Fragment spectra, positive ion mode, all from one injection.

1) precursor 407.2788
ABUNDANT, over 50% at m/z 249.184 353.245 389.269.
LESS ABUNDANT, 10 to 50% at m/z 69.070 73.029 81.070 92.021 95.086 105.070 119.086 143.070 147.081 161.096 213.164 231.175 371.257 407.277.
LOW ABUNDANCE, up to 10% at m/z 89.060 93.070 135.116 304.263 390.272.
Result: C24H39O5+; most likely C24H38O5 as [M+H]+. No structure assigned. Estimated probability 0.72. Eluted at 211 s.
Fragment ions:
407.277 C24H39O5+ (precursor)
389.269 C24H37O4+ loss of H2O
231.175 C16H23O+ loss of C8H16O4
213.164 C16H21+ loss of C8H18O5
161.096 C11H13O+
147.081 C10H11O+
143.070 C7H11O3+
135.116 C10H15+
119.086 C9H11+
105.070 C8H9+
95.086 C7H11+
93.070 C7H9+
81.070 C6H9+
73.029 C3H5O2+
69.070 C5H9+

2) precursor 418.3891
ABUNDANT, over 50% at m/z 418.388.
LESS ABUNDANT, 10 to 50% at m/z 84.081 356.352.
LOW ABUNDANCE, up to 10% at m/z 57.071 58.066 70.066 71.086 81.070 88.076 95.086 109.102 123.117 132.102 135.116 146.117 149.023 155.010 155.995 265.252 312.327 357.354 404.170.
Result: Tentative composition C24H52NO4+. This scan alone may not settle the call. Estimated probability 0.87. Eluted at 221 s.
Fragment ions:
418.388 C24H52NO4+ (precursor)
312.327 C20H42NO+ loss of C4H10O3
146.117 C7H16NO2+
132.102 C6H14NO2+
123.117 C9H15+
109.102 C8H13+
95.086 C7H11+
88.076 C4H10NO+
84.081 C5H10N+
81.070 C6H9+
71.086 C5H11+
70.066 C4H8N+
58.066 C3H8N+
57.071 C4H9+

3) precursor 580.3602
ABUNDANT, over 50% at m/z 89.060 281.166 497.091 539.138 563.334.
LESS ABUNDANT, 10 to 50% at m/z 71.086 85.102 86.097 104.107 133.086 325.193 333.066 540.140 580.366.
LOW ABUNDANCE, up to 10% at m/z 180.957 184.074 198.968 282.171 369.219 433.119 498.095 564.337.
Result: Tentative composition C28H55NO9P+. The call may need more than this one scan. Eluted at 216 s.

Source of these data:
Sample origin: Homo sapiens
Acquired on: Q-Exactive MS
Study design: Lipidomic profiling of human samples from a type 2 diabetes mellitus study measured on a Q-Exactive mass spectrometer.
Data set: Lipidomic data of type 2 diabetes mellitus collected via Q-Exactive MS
